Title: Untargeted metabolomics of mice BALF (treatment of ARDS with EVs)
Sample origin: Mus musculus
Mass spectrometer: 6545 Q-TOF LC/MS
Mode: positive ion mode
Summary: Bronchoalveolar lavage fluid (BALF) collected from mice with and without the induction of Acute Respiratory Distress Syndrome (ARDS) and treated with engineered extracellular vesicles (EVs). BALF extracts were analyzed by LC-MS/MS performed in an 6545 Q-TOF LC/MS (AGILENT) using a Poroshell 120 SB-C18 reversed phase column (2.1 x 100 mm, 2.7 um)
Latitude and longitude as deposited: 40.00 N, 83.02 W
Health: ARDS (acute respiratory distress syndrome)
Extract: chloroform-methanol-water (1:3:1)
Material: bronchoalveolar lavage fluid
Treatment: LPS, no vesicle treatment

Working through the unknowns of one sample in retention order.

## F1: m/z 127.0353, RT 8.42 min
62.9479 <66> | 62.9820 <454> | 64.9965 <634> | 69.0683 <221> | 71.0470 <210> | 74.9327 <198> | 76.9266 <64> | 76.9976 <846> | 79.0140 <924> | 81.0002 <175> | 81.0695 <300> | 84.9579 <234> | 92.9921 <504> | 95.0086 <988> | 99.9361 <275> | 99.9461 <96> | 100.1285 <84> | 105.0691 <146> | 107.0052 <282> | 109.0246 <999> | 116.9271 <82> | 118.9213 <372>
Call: Probably not a sample metabolite as such: magnesium adduct ion, MgC3H7N2O2+.

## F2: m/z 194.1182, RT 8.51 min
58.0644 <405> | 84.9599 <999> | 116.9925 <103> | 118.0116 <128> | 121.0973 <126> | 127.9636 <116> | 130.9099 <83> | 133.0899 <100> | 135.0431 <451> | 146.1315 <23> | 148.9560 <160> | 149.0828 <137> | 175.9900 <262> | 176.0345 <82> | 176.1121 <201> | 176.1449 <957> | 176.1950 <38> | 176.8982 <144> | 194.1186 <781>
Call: Likely formula C11H15NO2 ([M+H]+, ion C11H16NO2+). Much of the strong signal is not assigned to this ion.

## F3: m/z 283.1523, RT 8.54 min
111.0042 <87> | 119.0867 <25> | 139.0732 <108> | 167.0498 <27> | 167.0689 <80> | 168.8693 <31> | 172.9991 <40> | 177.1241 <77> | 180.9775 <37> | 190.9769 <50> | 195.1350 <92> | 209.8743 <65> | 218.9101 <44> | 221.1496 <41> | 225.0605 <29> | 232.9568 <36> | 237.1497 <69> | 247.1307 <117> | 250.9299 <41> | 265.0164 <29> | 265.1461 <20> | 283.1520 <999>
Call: Ion formula probably C13H24NaO5+.

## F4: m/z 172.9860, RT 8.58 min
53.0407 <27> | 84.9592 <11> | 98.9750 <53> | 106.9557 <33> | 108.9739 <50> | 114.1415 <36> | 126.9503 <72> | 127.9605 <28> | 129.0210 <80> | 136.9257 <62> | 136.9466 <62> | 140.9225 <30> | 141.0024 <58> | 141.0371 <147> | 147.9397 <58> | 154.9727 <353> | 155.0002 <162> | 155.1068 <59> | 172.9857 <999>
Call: Likely inorganic or metal-containing ion. A better scan would help confirm this.

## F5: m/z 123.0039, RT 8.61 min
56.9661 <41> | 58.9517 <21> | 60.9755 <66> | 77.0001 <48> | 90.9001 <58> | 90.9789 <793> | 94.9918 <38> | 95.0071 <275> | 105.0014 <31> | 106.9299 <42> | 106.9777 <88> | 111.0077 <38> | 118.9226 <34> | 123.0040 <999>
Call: Likely inorganic or metal-containing ion.

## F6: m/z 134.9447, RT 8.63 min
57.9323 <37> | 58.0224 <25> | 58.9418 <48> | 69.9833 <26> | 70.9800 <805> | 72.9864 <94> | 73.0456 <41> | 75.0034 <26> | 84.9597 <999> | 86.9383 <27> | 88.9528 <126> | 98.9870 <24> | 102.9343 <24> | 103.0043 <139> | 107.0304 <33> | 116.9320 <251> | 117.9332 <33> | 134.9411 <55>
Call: Likely inorganic or metal-containing ion.

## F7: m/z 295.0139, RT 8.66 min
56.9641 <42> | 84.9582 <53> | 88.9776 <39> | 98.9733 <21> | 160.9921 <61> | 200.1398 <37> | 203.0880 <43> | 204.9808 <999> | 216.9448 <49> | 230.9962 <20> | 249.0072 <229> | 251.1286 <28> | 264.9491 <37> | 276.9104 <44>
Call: Likely inorganic or metal-containing ion.

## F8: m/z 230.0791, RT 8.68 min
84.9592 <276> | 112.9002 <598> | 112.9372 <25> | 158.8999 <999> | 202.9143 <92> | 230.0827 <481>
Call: Ion formula probably C11H13NNaO3+. This ion alone may not settle the call. Much of the strong signal is not assigned to this ion.

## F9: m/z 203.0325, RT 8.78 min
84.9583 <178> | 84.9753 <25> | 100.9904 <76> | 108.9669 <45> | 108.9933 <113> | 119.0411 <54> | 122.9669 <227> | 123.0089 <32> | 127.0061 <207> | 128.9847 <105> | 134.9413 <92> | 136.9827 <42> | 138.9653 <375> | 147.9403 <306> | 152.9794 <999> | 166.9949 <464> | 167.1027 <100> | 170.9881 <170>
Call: Likely inorganic or metal-containing ion.

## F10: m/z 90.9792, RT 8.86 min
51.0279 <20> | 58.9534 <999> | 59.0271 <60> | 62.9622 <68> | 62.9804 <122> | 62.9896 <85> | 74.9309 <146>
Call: Likely inorganic or metal-containing ion.

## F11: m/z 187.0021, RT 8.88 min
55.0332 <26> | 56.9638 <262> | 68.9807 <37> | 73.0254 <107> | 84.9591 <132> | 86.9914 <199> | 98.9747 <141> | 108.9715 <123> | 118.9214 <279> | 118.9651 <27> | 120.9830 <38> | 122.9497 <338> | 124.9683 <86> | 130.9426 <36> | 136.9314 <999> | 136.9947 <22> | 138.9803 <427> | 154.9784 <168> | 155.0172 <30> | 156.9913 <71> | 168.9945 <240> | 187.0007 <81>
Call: Likely inorganic or metal-containing ion.

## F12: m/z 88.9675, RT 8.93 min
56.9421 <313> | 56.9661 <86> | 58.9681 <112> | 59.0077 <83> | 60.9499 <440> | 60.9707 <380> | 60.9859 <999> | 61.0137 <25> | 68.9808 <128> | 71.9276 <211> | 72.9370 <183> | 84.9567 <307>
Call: Likely inorganic or metal-containing ion.

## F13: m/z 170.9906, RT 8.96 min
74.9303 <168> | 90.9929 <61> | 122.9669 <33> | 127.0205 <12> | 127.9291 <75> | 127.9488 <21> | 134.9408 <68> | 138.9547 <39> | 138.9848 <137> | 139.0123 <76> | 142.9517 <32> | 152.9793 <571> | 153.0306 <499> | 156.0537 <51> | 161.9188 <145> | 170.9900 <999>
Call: Likely inorganic or metal-containing ion. A better scan would help confirm this.

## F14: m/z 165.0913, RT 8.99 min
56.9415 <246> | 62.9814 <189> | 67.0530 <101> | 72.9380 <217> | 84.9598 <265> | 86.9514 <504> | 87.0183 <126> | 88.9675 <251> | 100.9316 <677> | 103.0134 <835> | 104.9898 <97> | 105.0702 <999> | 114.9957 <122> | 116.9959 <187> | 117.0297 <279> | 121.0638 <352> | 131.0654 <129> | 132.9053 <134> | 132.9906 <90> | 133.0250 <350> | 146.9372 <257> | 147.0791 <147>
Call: The ion is C10H13O2+. A better scan would help confirm this. Much of the strong signal is not assigned to this ion.

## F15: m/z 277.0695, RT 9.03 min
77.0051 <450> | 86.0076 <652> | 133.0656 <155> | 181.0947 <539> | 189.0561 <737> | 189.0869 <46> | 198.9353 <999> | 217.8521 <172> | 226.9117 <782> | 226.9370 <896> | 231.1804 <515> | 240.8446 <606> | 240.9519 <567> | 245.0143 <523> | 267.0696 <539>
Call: The ion is C12H14NaO6+. This ion alone may not settle the call. Much of the strong signal is not assigned to this ion.

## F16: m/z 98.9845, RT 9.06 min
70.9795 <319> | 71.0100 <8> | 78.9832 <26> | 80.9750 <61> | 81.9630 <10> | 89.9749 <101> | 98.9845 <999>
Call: Likely inorganic or metal-containing ion. A better scan would help confirm this.

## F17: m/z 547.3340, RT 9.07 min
87.0430 <48> = C4H7O2+ | 89.0600 <999> = C4H9O2+ | 131.0698 <32> | 133.0865 <599> = C6H13O3+ | 175.1104 <26> | 177.1117 <130> = C8H17O4+ | 221.1378 <20> | 475.9225 <25>
Call: [M+H]+ of C24H50O13; probably dodecaethylene glycol, OCCOCCOCCOCCOCCOCCOCCOCCOCCOCCOCCOCCO or a near isomer. Likely class: Organooxygen compounds.
Structure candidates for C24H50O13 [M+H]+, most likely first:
  dodecaethylene glycol, OCCOCCOCCOCCOCCOCCOCCOCCOCCOCCOCCOCCO (0.47)
  not listed (0.53)

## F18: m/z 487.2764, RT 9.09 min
73.0285 <999> = C3H5O2+ | 73.0664 <54> | 87.0423 <44> | 89.0387 <53> = C7H5+ | 89.0596 <976> = C4H9O2+ | 90.9754 <39> | 91.0745 <22> | 133.0855 <299> = C6H13O3+ | 161.0783 <35> | 176.1420 <37> | 177.1134 <91> = C8H17O4+ | 221.1348 <86> | 286.9325 <33> | 327.1532 <33> | 329.1441 <20> | 424.0060 <32> | 448.9108 <44>
Call: Ion formula probably C21H43O12+. This ion alone may not settle the call.

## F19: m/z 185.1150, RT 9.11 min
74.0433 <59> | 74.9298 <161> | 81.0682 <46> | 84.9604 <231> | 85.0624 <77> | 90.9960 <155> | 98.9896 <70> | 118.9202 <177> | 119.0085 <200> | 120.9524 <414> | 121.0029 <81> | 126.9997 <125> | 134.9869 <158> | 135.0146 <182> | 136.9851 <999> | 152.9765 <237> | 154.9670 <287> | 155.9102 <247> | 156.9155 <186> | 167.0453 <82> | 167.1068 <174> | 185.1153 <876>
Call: The ion is C8H18NaO3+. This ion alone may not settle the call. Much of the strong signal is not assigned to this ion.

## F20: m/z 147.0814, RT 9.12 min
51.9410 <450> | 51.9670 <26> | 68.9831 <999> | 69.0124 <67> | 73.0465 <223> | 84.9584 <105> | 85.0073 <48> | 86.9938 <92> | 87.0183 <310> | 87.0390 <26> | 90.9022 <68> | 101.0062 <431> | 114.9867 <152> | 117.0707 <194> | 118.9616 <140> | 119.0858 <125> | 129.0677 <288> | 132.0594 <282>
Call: Ion formula probably C10H11O+. May be an in-source fragment. Much of the strong signal is not assigned to this ion.

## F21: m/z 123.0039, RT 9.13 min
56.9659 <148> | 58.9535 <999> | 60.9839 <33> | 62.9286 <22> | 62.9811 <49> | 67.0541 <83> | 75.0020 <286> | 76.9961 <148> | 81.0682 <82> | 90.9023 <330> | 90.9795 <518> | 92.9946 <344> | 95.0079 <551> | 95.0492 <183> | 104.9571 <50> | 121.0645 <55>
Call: Likely inorganic or metal-containing ion. A better scan would help confirm this.

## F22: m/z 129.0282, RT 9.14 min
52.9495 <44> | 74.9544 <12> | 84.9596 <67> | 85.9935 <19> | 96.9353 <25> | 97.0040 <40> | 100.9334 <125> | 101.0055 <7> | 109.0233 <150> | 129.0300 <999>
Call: Likely inorganic or metal-containing ion.
